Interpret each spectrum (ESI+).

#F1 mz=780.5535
71.008   2; 81.085   2; 86.042   21; 125.126   2; 146.901   37; 184.048   100; 575.586   29; 597.544   91 <C37H73O5+ (C7H6NO3P lost)>; 721.561   46
-> Tentative composition C44H79NO8P+. Elutes at 38.7 min.

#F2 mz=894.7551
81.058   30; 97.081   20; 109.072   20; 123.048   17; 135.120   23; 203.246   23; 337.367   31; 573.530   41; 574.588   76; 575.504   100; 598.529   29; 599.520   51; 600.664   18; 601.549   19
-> Ion formula C57H100NO6+; adduct and structure open. Elutes at 38.7 min.

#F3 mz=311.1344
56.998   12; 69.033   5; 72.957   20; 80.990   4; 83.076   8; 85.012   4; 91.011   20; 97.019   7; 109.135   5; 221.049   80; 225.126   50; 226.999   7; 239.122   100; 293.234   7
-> Reads as siloxane background ion. A better scan would help confirm this. Elutes at 38.7 min.

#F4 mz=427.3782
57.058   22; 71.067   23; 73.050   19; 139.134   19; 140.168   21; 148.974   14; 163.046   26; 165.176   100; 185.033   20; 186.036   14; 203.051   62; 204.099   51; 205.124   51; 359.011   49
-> Ion formula C26H51O4+; adduct and structure open. A better scan would help confirm this. Much of the strong signal is not assigned to this ion. Elutes at 38.7 min.

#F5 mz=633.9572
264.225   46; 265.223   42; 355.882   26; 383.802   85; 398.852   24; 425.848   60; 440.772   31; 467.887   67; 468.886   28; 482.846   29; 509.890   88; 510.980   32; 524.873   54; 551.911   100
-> Reads as inorganic or metal-containing ion. Elutes at 38.7 min.

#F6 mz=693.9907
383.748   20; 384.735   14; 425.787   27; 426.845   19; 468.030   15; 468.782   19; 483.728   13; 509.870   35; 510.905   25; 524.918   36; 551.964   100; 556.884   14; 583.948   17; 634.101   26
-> Reads as inorganic or metal-containing ion. Elutes at 38.7 min.

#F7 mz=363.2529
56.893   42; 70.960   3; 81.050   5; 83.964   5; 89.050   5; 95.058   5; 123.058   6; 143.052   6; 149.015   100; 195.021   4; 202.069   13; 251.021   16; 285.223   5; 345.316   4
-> Ion formula C22H35O4+; adduct and structure open. A better scan would help confirm this. Much of the strong signal is not assigned to this ion. Elutes at 38.7 min.

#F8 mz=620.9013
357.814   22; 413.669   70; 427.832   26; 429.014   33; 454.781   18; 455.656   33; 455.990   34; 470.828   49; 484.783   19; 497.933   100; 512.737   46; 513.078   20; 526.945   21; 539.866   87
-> Reads as inorganic or metal-containing ion. Elutes at 38.7 min.

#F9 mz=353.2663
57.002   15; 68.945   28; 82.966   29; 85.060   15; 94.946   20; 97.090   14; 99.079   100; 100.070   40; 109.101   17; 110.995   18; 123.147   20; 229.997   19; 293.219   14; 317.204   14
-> No formula scored well. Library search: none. Elutes at 38.7 min.

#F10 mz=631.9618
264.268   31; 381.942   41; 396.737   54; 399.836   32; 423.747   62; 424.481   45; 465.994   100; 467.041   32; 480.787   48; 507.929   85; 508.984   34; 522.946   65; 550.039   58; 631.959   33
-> Reads as inorganic or metal-containing ion. Elutes at 38.7 min.

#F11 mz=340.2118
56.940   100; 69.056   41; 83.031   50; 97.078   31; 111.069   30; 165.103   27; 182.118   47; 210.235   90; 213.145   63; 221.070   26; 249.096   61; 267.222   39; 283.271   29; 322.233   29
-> Tentative composition C18H30NO5+. Elutes at 38.7 min.

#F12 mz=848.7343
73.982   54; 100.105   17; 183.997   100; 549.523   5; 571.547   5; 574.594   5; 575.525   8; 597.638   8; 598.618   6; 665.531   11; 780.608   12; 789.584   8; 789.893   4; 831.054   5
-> Tentative composition C52H98NO7+. This ion alone may not settle the call. Much of the strong signal is not assigned to this ion. Elutes at 38.7 min.

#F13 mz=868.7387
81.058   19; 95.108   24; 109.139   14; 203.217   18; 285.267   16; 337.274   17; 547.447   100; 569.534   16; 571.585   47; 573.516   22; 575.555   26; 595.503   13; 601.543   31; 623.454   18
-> Ion formula C55H98NO6+; adduct and structure open. Much of the strong signal is not assigned to this ion. Elutes at 38.7 min.

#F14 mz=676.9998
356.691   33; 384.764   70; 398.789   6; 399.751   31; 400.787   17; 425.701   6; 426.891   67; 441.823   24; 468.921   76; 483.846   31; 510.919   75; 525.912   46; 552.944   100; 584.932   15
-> Reads as inorganic or metal-containing ion. Elutes at 38.7 min.

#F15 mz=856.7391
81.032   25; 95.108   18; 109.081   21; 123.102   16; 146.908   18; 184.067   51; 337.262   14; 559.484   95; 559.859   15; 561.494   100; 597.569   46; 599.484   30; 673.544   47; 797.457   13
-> Tentative composition C54H98NO6+. Elutes at 38.7 min.

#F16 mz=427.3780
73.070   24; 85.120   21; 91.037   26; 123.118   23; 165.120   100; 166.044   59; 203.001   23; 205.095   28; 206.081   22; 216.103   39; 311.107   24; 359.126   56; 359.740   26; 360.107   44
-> Ion formula C26H51O4+; adduct and structure open. A better scan would help confirm this. Much of the strong signal is not assigned to this ion. Elutes at 38.7 min.

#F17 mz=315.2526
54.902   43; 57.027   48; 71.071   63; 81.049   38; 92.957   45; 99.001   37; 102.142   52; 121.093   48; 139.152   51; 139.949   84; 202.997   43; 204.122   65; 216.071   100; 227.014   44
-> Ion formula C18H35O4+; adduct and structure open. A better scan would help confirm this. Much of the strong signal is not assigned to this ion. Elutes at 38.7 min.

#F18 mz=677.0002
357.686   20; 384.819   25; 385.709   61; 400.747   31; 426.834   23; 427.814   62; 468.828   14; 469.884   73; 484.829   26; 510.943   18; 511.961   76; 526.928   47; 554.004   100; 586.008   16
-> Reads as inorganic or metal-containing ion. Elutes at 38.7 min.

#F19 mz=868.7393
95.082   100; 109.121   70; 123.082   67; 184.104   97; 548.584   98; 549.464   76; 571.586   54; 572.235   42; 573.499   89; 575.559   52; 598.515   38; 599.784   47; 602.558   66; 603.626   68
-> Tentative composition C55H98NO6+. Much of the strong signal is not assigned to this ion. Elutes at 38.8 min.

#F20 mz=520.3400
67.018   5 <C4H3O+>; 69.023   5; 80.951   5; 83.098   6; 95.026   5; 97.076   5; 102.118   20; 159.078   9; 184.060   100 <C8H10NO4+>; 264.328   5; 299.979   5; 383.111   5; 502.322   15; 502.750   5
-> Tentative composition C26H51NO7P+. Elutes at 38.8 min.

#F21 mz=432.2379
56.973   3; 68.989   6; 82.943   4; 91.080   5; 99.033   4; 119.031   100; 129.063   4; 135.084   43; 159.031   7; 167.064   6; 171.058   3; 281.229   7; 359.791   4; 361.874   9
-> Tentative composition C24H34NO6+. A better scan would help confirm this. Much of the strong signal is not assigned to this ion. Elutes at 38.8 min.

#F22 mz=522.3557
56.941   12; 69.084   8; 70.994   8; 81.043   9; 82.976   7; 85.078   10; 86.051   7; 95.091   14; 97.009   7; 109.064   9 <C7H9O+>; 121.036   9; 123.113   15; 184.059   100 <C8H10NO4+>; 504.221   14
-> Tentative composition C26H53NO7P+. Elutes at 38.8 min.

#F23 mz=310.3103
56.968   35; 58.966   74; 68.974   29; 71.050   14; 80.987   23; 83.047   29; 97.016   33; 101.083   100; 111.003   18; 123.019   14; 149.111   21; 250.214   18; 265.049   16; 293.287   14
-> Tentative composition C20H40NO+. Much of the strong signal is not assigned to this ion. Elutes at 38.8 min.

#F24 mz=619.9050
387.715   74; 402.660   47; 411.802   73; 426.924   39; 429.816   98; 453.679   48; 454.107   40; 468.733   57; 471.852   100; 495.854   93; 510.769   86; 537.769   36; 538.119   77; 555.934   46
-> Reads as inorganic or metal-containing ion. Elutes at 38.8 min.

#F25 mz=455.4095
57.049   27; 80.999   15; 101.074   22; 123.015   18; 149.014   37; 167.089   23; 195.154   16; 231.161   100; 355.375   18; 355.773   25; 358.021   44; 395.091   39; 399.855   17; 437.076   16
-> Tentative composition C28H55O4+. A better scan would help confirm this. Elutes at 38.8 min.

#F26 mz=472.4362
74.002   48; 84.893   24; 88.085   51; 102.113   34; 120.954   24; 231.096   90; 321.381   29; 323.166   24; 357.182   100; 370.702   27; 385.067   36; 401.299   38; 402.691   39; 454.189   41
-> Tentative composition C28H58NO4+. Much of the strong signal is not assigned to this ion. Elutes at 38.8 min.

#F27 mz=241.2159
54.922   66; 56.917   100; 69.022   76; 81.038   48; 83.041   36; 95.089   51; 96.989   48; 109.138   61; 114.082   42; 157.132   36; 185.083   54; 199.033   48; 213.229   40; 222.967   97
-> No formula scored well. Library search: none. Elutes at 38.8 min.

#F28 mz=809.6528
86.012   6; 125.094   2; 146.972   9; 184.002   100; 185.061   13; 604.621   7; 625.593   3; 626.621   36 <C43H80NO+ (C4H10NO5P lost)>; 750.630   18
-> Probably SM 42:4;O2, C47H89N2O6P, as [M+H]+. A better scan would help confirm this. Elutes at 38.8 min.

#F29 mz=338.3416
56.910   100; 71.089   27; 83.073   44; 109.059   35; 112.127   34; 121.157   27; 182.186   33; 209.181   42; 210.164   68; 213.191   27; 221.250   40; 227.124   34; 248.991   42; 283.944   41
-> No formula scored well. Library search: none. Elutes at 38.8 min.

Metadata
Organism: Homo sapiens
Mass spectrometer: Orbitrap Eclipse
Preparation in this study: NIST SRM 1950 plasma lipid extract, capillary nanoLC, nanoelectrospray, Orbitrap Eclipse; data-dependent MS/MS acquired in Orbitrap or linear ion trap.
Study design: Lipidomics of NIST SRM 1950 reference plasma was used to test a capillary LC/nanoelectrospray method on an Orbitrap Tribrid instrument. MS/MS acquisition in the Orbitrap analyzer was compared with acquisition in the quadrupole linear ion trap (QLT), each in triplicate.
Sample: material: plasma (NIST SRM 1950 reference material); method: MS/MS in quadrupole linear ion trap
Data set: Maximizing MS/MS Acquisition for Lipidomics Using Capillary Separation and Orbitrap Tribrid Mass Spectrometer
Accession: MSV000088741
